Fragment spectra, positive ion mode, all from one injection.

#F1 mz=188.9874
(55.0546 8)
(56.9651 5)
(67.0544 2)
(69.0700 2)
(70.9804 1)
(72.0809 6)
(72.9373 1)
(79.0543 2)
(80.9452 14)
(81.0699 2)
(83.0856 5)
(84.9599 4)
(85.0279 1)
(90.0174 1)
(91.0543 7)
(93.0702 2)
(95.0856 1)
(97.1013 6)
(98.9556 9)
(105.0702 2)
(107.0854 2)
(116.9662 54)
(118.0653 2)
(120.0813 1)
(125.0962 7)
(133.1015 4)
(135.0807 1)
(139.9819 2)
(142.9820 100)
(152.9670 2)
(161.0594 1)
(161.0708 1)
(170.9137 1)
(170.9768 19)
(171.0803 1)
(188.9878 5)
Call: Precursor loses H2O to 170.9768, CH2O2 to 142.9820. It comes off at 120 s.

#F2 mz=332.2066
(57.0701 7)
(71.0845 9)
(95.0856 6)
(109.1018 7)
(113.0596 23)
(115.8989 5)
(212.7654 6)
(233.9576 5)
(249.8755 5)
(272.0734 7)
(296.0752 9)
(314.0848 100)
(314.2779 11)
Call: Ion formula probably C16H30NO6+. A better scan would help confirm this. It comes off at 112 s.

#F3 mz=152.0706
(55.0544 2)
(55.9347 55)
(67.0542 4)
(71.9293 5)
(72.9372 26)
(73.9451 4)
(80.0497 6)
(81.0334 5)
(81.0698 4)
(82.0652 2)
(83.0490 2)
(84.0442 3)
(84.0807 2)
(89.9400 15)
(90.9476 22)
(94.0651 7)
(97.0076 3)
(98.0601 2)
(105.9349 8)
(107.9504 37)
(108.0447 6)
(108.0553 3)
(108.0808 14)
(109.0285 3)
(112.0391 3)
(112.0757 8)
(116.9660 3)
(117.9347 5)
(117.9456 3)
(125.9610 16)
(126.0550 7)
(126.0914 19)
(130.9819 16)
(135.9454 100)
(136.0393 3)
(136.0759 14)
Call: Ion formula probably C8H10NO2+. Much of the strong signal is not assigned to this ion. It comes off at 109 s.

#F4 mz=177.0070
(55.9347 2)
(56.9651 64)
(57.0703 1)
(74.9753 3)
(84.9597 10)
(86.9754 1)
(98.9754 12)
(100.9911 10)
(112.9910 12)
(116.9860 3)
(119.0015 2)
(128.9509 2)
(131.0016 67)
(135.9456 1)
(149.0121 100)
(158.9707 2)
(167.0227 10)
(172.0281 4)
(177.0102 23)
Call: Likely calcium adduct ion: CaC4H9O5+. Estimated probability 0.97. It comes off at 114 s.

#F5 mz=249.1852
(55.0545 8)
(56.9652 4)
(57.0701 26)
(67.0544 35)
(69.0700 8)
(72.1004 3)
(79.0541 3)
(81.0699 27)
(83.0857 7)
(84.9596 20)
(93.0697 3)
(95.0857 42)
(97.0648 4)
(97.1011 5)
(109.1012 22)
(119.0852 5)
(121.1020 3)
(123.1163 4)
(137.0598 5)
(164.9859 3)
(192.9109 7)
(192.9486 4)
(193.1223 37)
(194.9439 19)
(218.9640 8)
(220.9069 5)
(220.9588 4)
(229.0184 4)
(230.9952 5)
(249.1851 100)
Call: Ion C16H25O2+, likely [M+H]+ of C16H24O2; structure open. Estimated probability 0.75. It comes off at 113 s.
Fragment ions: m/z 249.1851 C16H25O2+ precursor; m/z 193.1223 C12H17O2+ (C4H8 lost); m/z 137.0598 C8H9O2+; m/z 123.1163 C9H15+; m/z 121.1020 C9H13+; m/z 119.0852 C9H11+; m/z 109.1012 C8H13+; m/z 97.1011 C7H13+; m/z 97.0648 C6H9O+; m/z 95.0857 C7H11+; m/z 93.0697 C7H9+; m/z 83.0857 C6H11+; m/z 81.0699 C6H9+; m/z 79.0541 C6H7+; m/z 69.0700 C5H9+; m/z 67.0544 C5H7+; m/z 57.0701 C4H9+; m/z 55.0545 C4H7+

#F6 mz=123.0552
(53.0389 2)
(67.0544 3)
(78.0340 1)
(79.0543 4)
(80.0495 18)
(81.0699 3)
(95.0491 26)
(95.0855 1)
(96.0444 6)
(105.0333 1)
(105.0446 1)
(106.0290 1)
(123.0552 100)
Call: Ion formula C6H7N2O+; adduct and structure open. It comes off at 111 s.

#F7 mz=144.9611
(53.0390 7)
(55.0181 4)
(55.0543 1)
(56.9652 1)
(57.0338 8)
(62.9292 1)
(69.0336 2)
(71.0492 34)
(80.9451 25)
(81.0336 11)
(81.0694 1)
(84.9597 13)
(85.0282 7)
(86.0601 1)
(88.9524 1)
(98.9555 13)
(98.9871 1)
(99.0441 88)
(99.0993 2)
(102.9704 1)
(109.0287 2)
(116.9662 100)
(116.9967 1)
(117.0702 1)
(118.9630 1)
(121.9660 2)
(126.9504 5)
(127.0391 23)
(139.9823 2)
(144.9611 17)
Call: Precursor loses CO to 116.9662, CH2O2 to 98.9555, CH2O2 + H2O to 80.9451. It comes off at 114 s.

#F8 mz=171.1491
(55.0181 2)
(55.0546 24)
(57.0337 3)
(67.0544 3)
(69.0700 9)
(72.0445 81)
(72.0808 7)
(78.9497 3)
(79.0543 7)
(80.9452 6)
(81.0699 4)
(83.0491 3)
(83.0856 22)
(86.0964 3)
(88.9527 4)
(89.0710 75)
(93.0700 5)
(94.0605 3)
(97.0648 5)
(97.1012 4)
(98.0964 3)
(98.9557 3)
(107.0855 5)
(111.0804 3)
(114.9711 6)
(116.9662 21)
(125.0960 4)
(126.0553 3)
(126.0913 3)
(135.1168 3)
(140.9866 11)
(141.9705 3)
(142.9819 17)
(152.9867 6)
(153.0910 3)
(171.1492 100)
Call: Ion C9H19N2O+, likely [M+H]+ of C9H18N2O; structure open. Estimated probability 0.89. It comes off at 117 s.
Chance of each structure for C9H18N2O [M+H]+: 0.22 3-Cyclohexyl-1,1-dimethylurea, CN(C)C(=O)NC1CCCCC1; 0.78 not listed
Fragment ions: m/z 171.1492 C9H19N2O+ precursor; m/z 125.0960 C8H13O+ (CH6N2 lost); m/z 107.0855 C8H11+ (CH8N2O lost); m/z 97.1012 C7H13+ (C2H6N2O lost); m/z 97.0648 C6H9O+ (C3H10N2 lost); m/z 93.0700 C7H9+ (C2H10N2O lost); m/z 89.0710 C3H9N2O+ (C6H10 lost); m/z 86.0964 C5H12N+ (C4H7NO lost); m/z 83.0856 C6H11+ (C3H8N2O lost); m/z 81.0699 C6H9+ (C3H10N2O lost); m/z 79.0543 C6H7+ (C3H12N2O lost); m/z 72.0808 C4H10N+ (C5H9NO lost); m/z 72.0445 C3H6NO+ (C6H13N lost); m/z 69.0700 C5H9+; m/z 55.0546 C4H7+

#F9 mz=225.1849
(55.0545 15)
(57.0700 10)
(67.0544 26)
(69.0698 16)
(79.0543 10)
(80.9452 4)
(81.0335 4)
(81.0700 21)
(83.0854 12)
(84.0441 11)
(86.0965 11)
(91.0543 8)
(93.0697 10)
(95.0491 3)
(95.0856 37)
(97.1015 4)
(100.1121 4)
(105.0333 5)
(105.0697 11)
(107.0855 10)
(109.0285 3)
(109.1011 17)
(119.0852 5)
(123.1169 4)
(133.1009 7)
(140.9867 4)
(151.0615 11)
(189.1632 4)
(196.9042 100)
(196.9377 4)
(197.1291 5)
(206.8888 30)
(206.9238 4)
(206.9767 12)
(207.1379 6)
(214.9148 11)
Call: Low-mass fragments fit 109.1011 C8H13+, 107.0855 C8H11+, 95.0856 C7H11+, 93.0697 C7H9+, 83.0854 C6H11+, 81.0700 C6H9+, 79.0543 C6H7+, 69.0698 C5H9+, 67.0544 C5H7+, 57.0700 C4H9+, 55.0545 C4H7+. It comes off at 118 s.

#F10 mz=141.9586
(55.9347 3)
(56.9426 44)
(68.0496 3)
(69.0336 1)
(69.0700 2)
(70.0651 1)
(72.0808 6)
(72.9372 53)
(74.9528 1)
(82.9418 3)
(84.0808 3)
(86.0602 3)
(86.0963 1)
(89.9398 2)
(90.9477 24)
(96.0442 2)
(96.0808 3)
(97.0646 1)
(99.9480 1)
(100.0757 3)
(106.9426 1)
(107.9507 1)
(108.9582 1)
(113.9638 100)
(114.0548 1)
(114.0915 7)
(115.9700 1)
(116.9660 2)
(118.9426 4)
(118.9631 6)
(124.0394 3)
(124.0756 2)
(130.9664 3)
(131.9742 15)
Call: Likely inorganic or metal-containing ion. Estimated probability 0.80. It comes off at 117 s.

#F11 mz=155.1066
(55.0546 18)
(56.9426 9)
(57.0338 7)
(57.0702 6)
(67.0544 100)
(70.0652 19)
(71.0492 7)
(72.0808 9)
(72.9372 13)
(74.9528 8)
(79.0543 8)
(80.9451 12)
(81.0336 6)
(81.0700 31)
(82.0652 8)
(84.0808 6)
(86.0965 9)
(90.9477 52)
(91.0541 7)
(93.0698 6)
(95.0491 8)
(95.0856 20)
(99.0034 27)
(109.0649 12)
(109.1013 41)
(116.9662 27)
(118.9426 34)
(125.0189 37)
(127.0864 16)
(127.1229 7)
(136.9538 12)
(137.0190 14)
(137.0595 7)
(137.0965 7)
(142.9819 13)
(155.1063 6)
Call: Precursor loses CH2O2 to 109.1013, C2H6O to 109.0649, C2H4O2 to 95.0856. Low-mass fragments fit 137.0965 C9H13O+, 127.0864 C6H11N2O+, 109.1013 C8H13+, 109.0649 C7H9O+, 95.0856 C7H11+, 95.0491 C6H7O+, 93.0698 C7H9+, 86.0965 C5H12N+, 84.0808 C5H10N+, 82.0652 C5H8N+, 81.0700 C6H9+, 81.0336 C5H5O+, 79.0543 C6H7+, 71.0492 C4H7O+, 67.0544 C5H7+, 57.0702 C4H9+, 57.0338 C3H5O+, 55.0546 C4H7+. It comes off at 117 s.

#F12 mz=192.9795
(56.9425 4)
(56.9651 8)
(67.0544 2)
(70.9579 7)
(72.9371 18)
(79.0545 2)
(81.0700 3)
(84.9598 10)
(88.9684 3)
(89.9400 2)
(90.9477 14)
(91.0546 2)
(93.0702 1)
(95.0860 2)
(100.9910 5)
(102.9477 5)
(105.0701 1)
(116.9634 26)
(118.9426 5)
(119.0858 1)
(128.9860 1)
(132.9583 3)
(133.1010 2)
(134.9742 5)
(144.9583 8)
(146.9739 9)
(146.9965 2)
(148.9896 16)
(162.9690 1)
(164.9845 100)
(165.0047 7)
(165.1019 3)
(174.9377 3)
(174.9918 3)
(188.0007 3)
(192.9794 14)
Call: Likely iron adduct ion: FeC4H9O5+. Estimated probability 0.93. It comes off at 115 s.

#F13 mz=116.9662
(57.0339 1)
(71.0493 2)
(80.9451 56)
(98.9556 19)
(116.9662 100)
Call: Likely inorganic or metal-containing ion. Estimated probability 0.80. It comes off at 118 s.

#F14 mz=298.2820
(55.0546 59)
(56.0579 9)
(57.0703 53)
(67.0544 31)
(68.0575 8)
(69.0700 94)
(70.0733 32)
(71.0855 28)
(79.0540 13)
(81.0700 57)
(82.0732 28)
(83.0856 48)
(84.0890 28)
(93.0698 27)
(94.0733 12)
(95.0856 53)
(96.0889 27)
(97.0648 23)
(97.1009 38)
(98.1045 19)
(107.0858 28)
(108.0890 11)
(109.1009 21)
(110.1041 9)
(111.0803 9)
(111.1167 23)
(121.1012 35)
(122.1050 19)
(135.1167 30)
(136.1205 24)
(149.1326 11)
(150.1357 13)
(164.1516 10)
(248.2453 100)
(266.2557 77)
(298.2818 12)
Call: Ion formula C19H37O2+; adduct and structure open. What was isolated is the M+1 isotope of that ion. Estimated probability 0.92. It comes off at 111 s.

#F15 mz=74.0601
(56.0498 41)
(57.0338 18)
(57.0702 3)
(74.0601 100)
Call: [M+H]+ of C3H7NO; best candidate, uncertain: Aminoacetone, CC(=O)CN. Estimated probability 0.52. It comes off at 119 s.
Chance of each structure for C3H7NO [M+H]+: 0.52 Aminoacetone, CC(=O)CN; 0.48 not listed
Fragment ions: m/z 74.0601 C3H8NO+ precursor; m/z 57.0338 C3H5O+ (NH3 lost); m/z 56.0498 C3H6N+ (H2O lost)

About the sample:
MS platform: Q Exactive
Sample: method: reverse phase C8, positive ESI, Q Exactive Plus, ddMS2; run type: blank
Study: Mice GIMap Large-Intestine Positive
